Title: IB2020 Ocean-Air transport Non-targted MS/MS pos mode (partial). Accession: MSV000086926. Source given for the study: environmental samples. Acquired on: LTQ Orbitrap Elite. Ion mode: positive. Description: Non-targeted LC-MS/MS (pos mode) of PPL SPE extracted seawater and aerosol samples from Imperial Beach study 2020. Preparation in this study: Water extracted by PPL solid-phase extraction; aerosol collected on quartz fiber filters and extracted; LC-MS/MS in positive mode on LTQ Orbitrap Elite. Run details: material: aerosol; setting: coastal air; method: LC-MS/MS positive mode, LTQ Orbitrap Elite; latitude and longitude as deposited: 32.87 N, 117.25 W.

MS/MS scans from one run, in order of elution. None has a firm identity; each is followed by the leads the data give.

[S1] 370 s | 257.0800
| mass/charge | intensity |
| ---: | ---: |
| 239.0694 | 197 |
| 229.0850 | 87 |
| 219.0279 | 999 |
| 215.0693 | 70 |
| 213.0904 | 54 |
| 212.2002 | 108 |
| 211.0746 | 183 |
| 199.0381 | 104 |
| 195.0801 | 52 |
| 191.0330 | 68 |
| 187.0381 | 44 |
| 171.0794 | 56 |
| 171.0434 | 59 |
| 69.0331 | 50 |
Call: Composition C15H13O4+; not identified further.

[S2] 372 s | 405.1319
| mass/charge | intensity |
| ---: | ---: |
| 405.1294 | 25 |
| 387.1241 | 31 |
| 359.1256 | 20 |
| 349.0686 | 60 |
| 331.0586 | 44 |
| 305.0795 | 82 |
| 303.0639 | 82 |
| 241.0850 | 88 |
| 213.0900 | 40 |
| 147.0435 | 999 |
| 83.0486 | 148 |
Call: C24H21O6+; most likely C24H20O6 as [M+H]+. No structure assigned.
Annotated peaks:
83.0486 = C5H7O+
147.0435 = C9H7O2+
213.0900 = C14H13O2+ loss of C10H8O4
241.0850 = C15H13O3+ loss of C9H8O3
303.0639 = C19H11O4+ loss of C5H10O2
305.0795 = C19H13O4+ loss of C5H8O2
331.0586 = C20H11O5+ loss of C4H10O
349.0686 = C20H13O6+ loss of C4H8
405.1294 = C24H21O6+ precursor

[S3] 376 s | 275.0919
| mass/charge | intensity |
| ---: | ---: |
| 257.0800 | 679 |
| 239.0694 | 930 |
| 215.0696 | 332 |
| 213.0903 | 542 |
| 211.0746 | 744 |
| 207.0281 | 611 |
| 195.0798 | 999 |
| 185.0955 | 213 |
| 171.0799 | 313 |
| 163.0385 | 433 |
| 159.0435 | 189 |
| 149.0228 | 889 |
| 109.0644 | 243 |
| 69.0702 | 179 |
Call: C15H15O5+; most likely C15H14O5 as [M+H]+. No structure assigned.
Annotated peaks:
69.0702 = C5H9+
109.0644 = C7H9O+ loss of C8H6O4
149.0228 = C8H5O3+ loss of C7H10O2
159.0435 = C10H7O2+ loss of C5H8O3
163.0385 = C9H7O3+ loss of C6H8O2
171.0799 = C12H11O+ loss of C3H4O4
185.0955 = C13H13O+ loss of C2H2O4
195.0798 = C14H11O+ loss of CH4O4
207.0281 = C10H7O5+ loss of C5H8
211.0746 = C14H11O2+ loss of CH2O2 + H2O
213.0903 = C14H13O2+ loss of CH2O3
215.0696 = C13H11O3+ loss of C2H4O2
239.0694 = C15H11O3+ loss of 2 H2O
257.0800 = C15H13O4+ loss of H2O

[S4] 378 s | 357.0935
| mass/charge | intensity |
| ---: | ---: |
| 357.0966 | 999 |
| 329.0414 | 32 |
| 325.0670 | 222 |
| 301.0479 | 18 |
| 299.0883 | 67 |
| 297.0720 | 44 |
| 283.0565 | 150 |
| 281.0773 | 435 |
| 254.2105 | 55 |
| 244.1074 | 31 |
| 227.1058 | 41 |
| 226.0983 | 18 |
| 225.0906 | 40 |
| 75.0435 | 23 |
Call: Mass differences fit CH4O to 325.0670, C2H4O2 to 297.0720. Candidate ion formulas, none certain: C17H18NaO7+ (score 0.57, explains 71%). The first would be C17H18O7 as [M+Na]+. Assuming C17H18NaO7+: fragments: 325.0670 C16H14NaO6+, 299.0883 C15H16NaO5+, 297.0720 C15H14NaO5+, 283.0565 C14H12NaO5+, 281.0773 C15H14NaO4+, 227.1058 C15H15O2+, 225.0906 C15H13O2+, 75.0435 C3H7O2+.

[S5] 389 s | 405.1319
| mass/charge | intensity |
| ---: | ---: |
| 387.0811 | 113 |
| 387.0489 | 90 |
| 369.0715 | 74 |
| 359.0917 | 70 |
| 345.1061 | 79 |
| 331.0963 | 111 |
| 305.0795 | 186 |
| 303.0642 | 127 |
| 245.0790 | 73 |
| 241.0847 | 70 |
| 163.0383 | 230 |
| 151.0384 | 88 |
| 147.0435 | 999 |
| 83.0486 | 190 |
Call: Best ion formula, uncertain: C24H21O6+.
Annotated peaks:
83.0486 = C5H7O+
147.0435 = C9H7O2+
151.0384 = C8H7O3+
163.0383 = C9H7O3+
241.0847 = C15H13O3+ loss of C9H8O3
245.0790 = C14H13O4+ loss of C10H8O2
303.0642 = C19H11O4+ loss of C5H10O2
305.0795 = C19H13O4+ loss of C5H8O2

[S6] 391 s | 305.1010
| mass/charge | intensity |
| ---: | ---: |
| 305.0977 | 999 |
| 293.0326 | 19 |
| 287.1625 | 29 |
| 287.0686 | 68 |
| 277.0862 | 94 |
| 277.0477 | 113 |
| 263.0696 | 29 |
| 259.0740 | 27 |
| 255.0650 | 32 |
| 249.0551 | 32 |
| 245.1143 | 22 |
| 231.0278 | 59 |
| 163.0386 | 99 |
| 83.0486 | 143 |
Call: Best ion formula, uncertain: C16H17O6+.

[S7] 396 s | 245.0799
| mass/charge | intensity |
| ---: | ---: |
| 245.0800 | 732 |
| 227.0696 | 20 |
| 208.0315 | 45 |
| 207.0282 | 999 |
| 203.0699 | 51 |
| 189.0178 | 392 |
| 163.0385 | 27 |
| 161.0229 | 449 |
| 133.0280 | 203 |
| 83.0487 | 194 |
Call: C14H13O4+; most likely C14H12O4 as [M+H]+. No structure assigned. Likely class: Coumarins and derivatives.
Annotated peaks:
83.0487 = C5H7O+ loss of C9H6O3
133.0280 = C8H5O2+ loss of C6H8O2
161.0229 = C9H5O3+ loss of C5H8O
203.0699 = C12H11O3+ loss of C2H2O
245.0800 = C14H13O4+ precursor
Candidates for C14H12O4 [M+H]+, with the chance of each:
CC1(C)CC(=O)c2c(ccc3ccc(=O)oc23)O1 (in silico) 12%
Graveolone, CC1(C)CC(=O)c2cc3ccc(=O)oc3cc2O1 6%
2,2-dimethyl-3H-pyrano[2,3-f]chromene-4,8-dione, CC1(C)CC(=O)c2ccc3oc(=O)ccc3c2O1 4%
not listed 78%

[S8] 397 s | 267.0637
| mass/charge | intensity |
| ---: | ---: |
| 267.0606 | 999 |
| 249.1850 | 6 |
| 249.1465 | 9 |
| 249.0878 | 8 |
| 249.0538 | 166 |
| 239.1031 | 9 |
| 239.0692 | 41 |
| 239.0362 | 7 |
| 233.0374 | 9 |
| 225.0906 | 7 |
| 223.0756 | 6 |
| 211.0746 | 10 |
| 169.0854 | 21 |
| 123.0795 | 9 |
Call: Mass differences fit H2O to 249.0538, CO to 239.0692. Candidate ion formulas, none certain: C16H11O4+ (score 0.80, explains 46%). The first would be C16H10O4 as [M+H]+. Assuming C16H11O4+: assigned ions: 249.0538 C16H9O3+, 239.0692 C15H11O3+, 211.0746 C14H11O2+.

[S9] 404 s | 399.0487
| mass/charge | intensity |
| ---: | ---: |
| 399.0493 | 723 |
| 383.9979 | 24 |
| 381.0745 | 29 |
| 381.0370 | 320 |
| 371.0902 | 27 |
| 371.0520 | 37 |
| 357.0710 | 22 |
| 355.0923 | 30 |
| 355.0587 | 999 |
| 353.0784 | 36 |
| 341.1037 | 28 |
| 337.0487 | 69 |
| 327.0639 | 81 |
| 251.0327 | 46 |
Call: Best ion formula, uncertain: C23H11O7+.
Annotated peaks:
327.0639 = C21H11O4+ loss of C2O3
399.0493 = C23H11O7+ precursor

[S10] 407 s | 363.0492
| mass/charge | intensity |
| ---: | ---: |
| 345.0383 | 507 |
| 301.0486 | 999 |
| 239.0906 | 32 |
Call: Best ion formula, uncertain: C20H11O7+.

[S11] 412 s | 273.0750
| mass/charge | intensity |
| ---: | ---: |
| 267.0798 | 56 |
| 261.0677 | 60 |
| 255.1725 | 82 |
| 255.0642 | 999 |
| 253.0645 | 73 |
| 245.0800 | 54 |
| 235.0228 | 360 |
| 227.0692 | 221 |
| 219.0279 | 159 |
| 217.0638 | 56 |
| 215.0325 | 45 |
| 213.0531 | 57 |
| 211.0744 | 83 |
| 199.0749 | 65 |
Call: Mass differences fit H2O to 255.0642, CH2O2 to 227.0692.

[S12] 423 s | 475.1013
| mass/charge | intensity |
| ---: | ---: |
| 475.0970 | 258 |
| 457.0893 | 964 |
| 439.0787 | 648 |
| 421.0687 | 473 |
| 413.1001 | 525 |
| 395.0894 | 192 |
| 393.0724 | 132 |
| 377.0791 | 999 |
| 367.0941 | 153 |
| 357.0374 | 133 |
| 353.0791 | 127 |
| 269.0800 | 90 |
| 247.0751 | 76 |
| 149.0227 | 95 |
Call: C26H19O9+; most likely C26H18O9 as [M+H]+. No structure assigned.
Annotated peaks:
149.0227 = C8H5O3+
247.0751 = C17H11O2+
269.0800 = C16H13O4+
353.0791 = C23H13O4+ loss of C3H6O5
367.0941 = C24H15O4+ loss of C2H4O5
377.0791 = C25H13O4+ loss of CH6O5
395.0894 = C25H15O5+ loss of CH4O4
413.1001 = C25H17O6+ loss of CH2O3
439.0787 = C26H15O7+ loss of 2 H2O
457.0893 = C26H17O8+ loss of H2O
475.0970 = C26H19O9+ precursor

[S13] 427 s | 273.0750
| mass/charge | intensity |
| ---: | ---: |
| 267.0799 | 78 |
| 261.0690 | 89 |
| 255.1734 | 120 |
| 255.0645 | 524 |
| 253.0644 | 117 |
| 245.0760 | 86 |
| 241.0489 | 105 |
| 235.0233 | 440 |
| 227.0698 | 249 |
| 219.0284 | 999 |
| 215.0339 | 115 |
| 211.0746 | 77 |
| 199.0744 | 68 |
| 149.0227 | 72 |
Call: C15H13O5+; most likely C15H12O5 as [M+H]+. No structure assigned.
Annotated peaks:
149.0227 = C8H5O3+ loss of C7H8O2
199.0744 = C13H11O2+ loss of C2H2O3
211.0746 = C14H11O2+ loss of CH2O3
215.0339 = C12H7O4+ loss of C3H6O
219.0284 = C11H7O5+ loss of C4H6
227.0698 = C14H11O3+ loss of CH2O2
241.0489 = C14H9O4+ loss of CH4O
255.0645 = C15H11O4+ loss of H2O

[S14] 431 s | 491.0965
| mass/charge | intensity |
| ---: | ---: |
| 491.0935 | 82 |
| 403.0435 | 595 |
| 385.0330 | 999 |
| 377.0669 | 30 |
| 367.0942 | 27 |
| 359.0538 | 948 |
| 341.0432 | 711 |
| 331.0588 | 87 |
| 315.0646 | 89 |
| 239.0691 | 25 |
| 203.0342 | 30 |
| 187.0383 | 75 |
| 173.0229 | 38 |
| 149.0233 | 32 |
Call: Best ion formula, uncertain: C26H19O10+.
Annotated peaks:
187.0383 = C11H7O3+
315.0646 = C20H11O4+ loss of C6H8O6
331.0588 = C20H11O5+ loss of C6H8O5
359.0538 = C21H11O6+ loss of C5H8O4
491.0935 = C26H19O10+ precursor

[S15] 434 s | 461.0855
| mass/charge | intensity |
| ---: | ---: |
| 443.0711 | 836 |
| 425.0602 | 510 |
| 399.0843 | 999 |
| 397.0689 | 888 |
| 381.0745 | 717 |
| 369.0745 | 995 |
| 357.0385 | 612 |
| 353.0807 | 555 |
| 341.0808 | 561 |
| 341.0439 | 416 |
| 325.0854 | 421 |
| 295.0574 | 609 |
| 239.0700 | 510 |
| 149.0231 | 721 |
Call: C25H17O9+; most likely C25H16O9 as [M+H]+. No structure assigned.
Annotated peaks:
149.0231 = C8H5O3+
239.0700 = C15H11O3+
325.0854 = C22H13O3+ loss of C3H4O6
369.0745 = C23H13O5+ loss of C2H4O4
381.0745 = C24H13O5+ loss of CH4O4
397.0689 = C24H13O6+ loss of CH2O2 + H2O
399.0843 = C24H15O6+ loss of CH2O3
Candidates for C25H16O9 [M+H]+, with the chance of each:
O=C(O)C=CC=CC1=C(c2ccccc2C(=O)O)C(=O)C(O)=C(c2ccccc2C(=O)O)C1=O 12%
not listed 88%

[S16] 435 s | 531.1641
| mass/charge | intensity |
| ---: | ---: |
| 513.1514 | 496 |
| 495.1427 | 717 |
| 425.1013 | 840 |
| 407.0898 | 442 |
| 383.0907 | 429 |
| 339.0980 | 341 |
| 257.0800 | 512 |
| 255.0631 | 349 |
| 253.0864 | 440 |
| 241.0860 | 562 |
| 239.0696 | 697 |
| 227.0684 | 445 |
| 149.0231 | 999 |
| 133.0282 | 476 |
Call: Best ion formula, uncertain: C30H27O9+.
Annotated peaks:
133.0282 = C8H5O2+
149.0231 = C8H5O3+
227.0684 = C14H11O3+
239.0696 = C15H11O3+
257.0800 = C15H13O4+
383.0907 = C24H15O5+ loss of C6H12O4
425.1013 = C26H17O6+ loss of C4H10O3
495.1427 = C30H23O7+ loss of 2 H2O
513.1514 = C30H25O8+ loss of H2O

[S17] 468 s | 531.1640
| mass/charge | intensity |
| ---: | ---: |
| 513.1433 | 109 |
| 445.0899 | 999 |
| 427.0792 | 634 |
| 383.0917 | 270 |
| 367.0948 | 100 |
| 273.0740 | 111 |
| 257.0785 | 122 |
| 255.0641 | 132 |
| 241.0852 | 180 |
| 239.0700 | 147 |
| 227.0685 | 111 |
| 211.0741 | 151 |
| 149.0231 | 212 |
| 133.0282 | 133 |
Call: Best ion formula, uncertain: C30H27O9+.
Annotated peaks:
133.0282 = C8H5O2+
149.0231 = C8H5O3+
211.0741 = C14H11O2+
227.0685 = C14H11O3+
239.0700 = C15H11O3+
241.0852 = C15H13O3+
255.0641 = C15H11O4+
273.0740 = C15H13O5+
367.0948 = C24H15O4+ loss of C6H12O5
427.0792 = C25H15O7+ loss of C5H12O2
445.0899 = C25H17O8+ loss of C5H10O

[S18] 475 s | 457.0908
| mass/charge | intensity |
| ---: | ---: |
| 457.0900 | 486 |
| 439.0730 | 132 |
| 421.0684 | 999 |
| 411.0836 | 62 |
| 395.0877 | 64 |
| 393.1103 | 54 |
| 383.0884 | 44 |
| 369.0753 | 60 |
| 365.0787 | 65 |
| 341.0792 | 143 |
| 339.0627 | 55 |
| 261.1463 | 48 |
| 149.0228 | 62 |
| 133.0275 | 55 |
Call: Best ion formula, uncertain: C26H17O8+.
Annotated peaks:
133.0275 = C8H5O2+
149.0228 = C8H5O3+
341.0792 = C22H13O4+ loss of C4H4O4
365.0787 = C24H13O4+ loss of C2H4O4
369.0753 = C23H13O5+ loss of C3H4O3
411.0836 = C25H15O6+ loss of CH2O2
457.0900 = C26H17O8+ precursor

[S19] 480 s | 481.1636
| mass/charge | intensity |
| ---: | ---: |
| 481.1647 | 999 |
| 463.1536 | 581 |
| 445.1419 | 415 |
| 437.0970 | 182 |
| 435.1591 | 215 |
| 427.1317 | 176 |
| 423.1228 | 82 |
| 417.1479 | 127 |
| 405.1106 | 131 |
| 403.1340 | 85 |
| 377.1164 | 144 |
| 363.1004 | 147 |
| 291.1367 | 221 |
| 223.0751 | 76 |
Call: C30H25O6+; most likely C30H24O6 as [M+H]+. No structure assigned.
Annotated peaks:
223.0751 = C15H11O2+
291.1367 = C20H19O2+ loss of C10H6O4
363.1004 = C25H15O3+ loss of C5H10O3
377.1164 = C26H17O3+ loss of C4H8O3
405.1106 = C27H17O4+ loss of C3H8O2
417.1479 = C29H21O3+ loss of CH2O2 + H2O
427.1317 = C30H19O3+ loss of 3 H2O
445.1419 = C30H21O4+ loss of 2 H2O
463.1536 = C30H23O5+ loss of H2O
481.1647 = C30H25O6+ precursor

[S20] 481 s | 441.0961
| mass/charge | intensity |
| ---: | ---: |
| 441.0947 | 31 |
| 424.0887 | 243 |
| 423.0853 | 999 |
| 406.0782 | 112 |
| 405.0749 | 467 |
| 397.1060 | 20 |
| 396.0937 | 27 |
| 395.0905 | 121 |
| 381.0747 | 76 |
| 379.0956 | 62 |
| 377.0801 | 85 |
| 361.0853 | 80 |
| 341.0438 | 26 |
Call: Best ion formula, uncertain: C26H17O7+. This ion alone may not settle the call.
Annotated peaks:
361.0853 = C25H13O3+ loss of CH4O4
377.0801 = C25H13O4+ loss of CH2O2 + H2O
379.0956 = C25H15O4+ loss of CH2O3
381.0747 = C24H13O5+ loss of C2H4O2
395.0905 = C25H15O5+ loss of CH2O2
423.0853 = C26H15O6+ loss of H2O
441.0947 = C26H17O7+ precursor

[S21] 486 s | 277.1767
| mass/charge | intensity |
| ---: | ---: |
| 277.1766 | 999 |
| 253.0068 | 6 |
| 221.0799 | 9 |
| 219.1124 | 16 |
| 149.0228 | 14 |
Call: Composition C15H26NaO3+; not identified further. This ion alone may not settle the call.

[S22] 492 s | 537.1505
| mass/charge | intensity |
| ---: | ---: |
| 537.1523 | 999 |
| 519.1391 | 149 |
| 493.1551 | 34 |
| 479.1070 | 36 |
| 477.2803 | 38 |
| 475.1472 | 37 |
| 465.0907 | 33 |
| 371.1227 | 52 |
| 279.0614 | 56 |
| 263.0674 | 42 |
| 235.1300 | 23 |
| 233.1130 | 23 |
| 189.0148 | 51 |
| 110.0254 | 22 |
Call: Best ion formula, uncertain: C30H26NaO8+.
Annotated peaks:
189.0148 = C8H6NaO4+
263.0674 = C15H12NaO3+
279.0614 = C15H12NaO4+
371.1227 = C22H20NaO4+ loss of C8H6O4
479.1070 = C27H20NaO7+ loss of C3H6O
519.1391 = C30H24NaO7+ loss of H2O
537.1523 = C30H26NaO8+ precursor
Candidates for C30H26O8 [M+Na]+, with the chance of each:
Peroxisomicine a1, CC1(O)CC(=O)c2c(cc3ccc(-c4c5c(c(O)c6c(O)cccc46)C(=O)CC(C)(O)C5)c(O)c3c2O)C1 19%
not listed 81%

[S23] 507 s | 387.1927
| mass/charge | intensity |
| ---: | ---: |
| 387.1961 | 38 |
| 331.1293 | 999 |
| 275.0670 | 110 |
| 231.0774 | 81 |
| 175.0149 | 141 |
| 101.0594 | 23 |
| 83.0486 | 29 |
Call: Mass differences fit C4H8 to 331.1293. Candidate ion formulas, none certain: C19H32O6P+ (score 0.14, explains 100%).

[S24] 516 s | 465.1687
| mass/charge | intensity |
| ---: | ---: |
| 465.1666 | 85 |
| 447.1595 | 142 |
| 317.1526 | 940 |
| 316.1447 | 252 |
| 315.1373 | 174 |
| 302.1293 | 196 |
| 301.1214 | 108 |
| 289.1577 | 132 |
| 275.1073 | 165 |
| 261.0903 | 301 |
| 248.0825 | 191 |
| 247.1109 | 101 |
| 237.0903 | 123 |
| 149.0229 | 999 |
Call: Probably not a sample metabolite as such: calcium adduct ion, CaC18H35NO8S+.

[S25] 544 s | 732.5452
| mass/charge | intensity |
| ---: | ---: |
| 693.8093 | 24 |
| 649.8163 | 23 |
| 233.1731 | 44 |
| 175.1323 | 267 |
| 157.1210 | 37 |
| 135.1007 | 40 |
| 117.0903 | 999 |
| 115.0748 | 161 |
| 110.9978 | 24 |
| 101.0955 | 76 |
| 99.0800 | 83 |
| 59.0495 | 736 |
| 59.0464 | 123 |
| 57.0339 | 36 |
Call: [M+NH4]+ of C36H74O13, probably PPG (12), CC(O)COC(C)COC(C)COC(C)COC(C)COC(C)COC(C)COC(C)COC(C)COC(C)COC(C)COC(C)CO. Likely class: Organooxygen compounds.
Annotated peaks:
59.0495 = C3H7O+
99.0800 = C6H11O+
101.0955 = C6H13O+
115.0748 = C6H11O2+
117.0903 = C6H13O2+
135.1007 = C6H15O3+
175.1323 = C9H19O3+
233.1731 = C12H25O4+
Candidates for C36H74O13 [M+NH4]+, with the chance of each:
PPG (12), CC(O)COC(C)COC(C)COC(C)COC(C)COC(C)COC(C)COC(C)COC(C)COC(C)COC(C)COC(C)CO 88%
not listed 12%

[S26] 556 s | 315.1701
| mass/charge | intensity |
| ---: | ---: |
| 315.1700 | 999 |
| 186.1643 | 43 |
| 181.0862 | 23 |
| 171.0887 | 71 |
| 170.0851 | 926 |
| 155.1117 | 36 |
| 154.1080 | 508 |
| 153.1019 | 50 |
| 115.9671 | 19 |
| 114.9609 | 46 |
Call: Low-mass fragments fit 154.1080 C6H12N5+, 153.1019 C8H13N2O+.

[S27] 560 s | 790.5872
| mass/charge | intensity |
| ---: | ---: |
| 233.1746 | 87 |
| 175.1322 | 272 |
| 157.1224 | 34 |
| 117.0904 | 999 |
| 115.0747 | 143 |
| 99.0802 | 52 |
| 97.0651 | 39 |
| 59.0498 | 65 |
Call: [M+NH4]+ of C39H80O14, probably CC(O)COC(C)COC(C)COC(C)COC(C)COC(C)COC(C)COC(C)COC(C)COC(C)COC(C)COC(C)COC(C)CO. Likely class: Organooxygen compounds.
Annotated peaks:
59.0498 = C3H7O+
99.0802 = C6H11O+
115.0747 = C6H11O2+
117.0904 = C6H13O2+
175.1322 = C9H19O3+
233.1746 = C12H25O4+
Candidates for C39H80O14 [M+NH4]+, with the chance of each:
CC(O)COC(C)COC(C)COC(C)COC(C)COC(C)COC(C)COC(C)COC(C)COC(C)COC(C)COC(C)COC(C)CO 76%
not listed 24%

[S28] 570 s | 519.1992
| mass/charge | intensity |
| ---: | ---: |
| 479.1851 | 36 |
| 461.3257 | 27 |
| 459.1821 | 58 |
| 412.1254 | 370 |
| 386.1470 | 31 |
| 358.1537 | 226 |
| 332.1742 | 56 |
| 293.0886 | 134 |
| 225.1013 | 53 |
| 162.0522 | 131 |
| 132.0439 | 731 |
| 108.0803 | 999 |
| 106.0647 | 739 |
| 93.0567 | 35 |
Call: C29H26F3N4O2+; most likely C29H25F3N4O2 as [M+H]+. No structure assigned. Likely class: Benzene and substituted derivatives.
Annotated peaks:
106.0647 = C7H8N+
108.0803 = C7H10N+
132.0439 = C8H6NO+
162.0522 = C7H7F3N+
225.1013 = C14H13N2O+
293.0886 = C15H12F3N2O+
332.1742 = C21H22N3O+ loss of C8H4F3NO
358.1537 = C22H20N3O2+ loss of C7H6F3N
412.1254 = C22H17F3N3O2+ loss of C7H9N

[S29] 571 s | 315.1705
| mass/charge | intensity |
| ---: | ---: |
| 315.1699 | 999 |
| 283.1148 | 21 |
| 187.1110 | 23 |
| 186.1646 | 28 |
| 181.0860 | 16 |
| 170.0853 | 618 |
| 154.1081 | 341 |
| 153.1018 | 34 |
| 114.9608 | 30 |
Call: Low-mass fragments fit 154.1081 C6H12N5+, 153.1018 C8H13N2O+.
